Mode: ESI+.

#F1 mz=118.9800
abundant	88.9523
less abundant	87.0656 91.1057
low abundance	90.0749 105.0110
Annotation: Likely inorganic or metal-containing ion. A better scan would help confirm this. RT = 590 s

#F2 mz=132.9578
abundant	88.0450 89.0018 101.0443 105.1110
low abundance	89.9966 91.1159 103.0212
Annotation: Likely inorganic or metal-containing ion. A better scan would help confirm this. RT = 590 s

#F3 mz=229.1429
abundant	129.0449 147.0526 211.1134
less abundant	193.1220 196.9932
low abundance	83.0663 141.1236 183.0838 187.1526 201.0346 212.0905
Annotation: Ion formula C12H21O4+; adduct and structure open. A better scan would help confirm this. Much of the strong signal is not assigned to this ion. RT = 590 s

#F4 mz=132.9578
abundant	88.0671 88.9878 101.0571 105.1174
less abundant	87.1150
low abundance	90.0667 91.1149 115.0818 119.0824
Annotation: Likely inorganic or metal-containing ion. A better scan would help confirm this. RT = 591 s

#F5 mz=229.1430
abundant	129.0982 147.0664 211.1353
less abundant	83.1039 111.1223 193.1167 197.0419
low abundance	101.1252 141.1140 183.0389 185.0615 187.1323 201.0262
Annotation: Ion formula probably C12H21O4+. A better scan would help confirm this. RT = 591 s

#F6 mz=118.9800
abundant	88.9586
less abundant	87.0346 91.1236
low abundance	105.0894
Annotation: Likely inorganic or metal-containing ion. A better scan would help confirm this. RT = 592 s

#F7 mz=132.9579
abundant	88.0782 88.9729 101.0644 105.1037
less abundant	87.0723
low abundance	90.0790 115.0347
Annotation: Likely inorganic or metal-containing ion. A better scan would help confirm this. RT = 592 s

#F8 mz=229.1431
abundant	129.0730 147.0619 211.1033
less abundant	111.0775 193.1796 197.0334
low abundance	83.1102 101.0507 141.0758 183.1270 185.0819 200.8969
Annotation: Ion formula C12H21O4+; adduct and structure open. A better scan would help confirm this. Much of the strong signal is not assigned to this ion. RT = 592 s

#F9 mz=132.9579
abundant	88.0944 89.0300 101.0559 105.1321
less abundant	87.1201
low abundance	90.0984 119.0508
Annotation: Likely inorganic or metal-containing ion. A better scan would help confirm this. RT = 593 s

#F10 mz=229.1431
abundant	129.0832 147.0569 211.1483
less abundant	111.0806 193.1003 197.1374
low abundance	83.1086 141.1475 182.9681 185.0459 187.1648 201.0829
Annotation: Ion formula probably C12H21O4+. A better scan would help confirm this. Much of the strong signal is not assigned to this ion. RT = 593 s

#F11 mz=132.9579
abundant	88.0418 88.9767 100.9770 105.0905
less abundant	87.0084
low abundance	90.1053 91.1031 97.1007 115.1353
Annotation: Likely inorganic or metal-containing ion. A better scan would help confirm this. RT = 594 s

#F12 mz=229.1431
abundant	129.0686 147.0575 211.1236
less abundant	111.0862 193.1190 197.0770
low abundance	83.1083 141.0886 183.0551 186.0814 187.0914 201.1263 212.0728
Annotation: Ion formula C12H21O4+; adduct and structure open. A better scan would help confirm this. Much of the strong signal is not assigned to this ion. RT = 594 s

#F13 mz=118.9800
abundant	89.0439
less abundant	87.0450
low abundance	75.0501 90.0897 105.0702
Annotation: Likely inorganic or metal-containing ion. A better scan would help confirm this. RT = 595 s

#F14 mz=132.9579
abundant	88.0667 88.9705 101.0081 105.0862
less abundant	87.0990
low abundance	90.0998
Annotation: Likely inorganic or metal-containing ion. A better scan would help confirm this. RT = 595 s

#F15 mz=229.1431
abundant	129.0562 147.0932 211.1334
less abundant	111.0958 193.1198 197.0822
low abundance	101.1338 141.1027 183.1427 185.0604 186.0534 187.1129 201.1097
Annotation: Ion C12H21O4+, likely [M+H]+ of C12H20O4; structure open. A better scan would help confirm this. RT = 595 s.
Fragment ions: m/z 129.0562 C6H9O3+ | m/z 211.1334 C12H19O3+ (H2O lost)

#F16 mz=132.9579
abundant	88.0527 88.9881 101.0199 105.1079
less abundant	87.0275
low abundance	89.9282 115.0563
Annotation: Likely inorganic or metal-containing ion. A better scan would help confirm this. RT = 596 s

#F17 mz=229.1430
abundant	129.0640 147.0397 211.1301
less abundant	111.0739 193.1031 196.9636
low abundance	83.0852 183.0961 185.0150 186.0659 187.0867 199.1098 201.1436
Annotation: Ion formula probably C12H21O4+. A better scan would help confirm this. RT = 596 s

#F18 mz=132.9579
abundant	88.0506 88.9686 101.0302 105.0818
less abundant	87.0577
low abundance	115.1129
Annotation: Likely inorganic or metal-containing ion. A better scan would help confirm this. RT = 597 s

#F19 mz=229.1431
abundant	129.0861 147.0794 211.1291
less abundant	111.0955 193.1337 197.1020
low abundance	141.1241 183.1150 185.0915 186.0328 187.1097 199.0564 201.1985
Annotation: Ion formula probably C12H21O4+. A better scan would help confirm this. RT = 597 s

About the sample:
Organism: Homo sapiens
Mass spectrometer: LTQ Orbitrap Velos (Thermo Scientific)
Study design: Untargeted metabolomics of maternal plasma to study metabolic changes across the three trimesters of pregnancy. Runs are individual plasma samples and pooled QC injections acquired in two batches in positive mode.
Material: maternal plasma
Data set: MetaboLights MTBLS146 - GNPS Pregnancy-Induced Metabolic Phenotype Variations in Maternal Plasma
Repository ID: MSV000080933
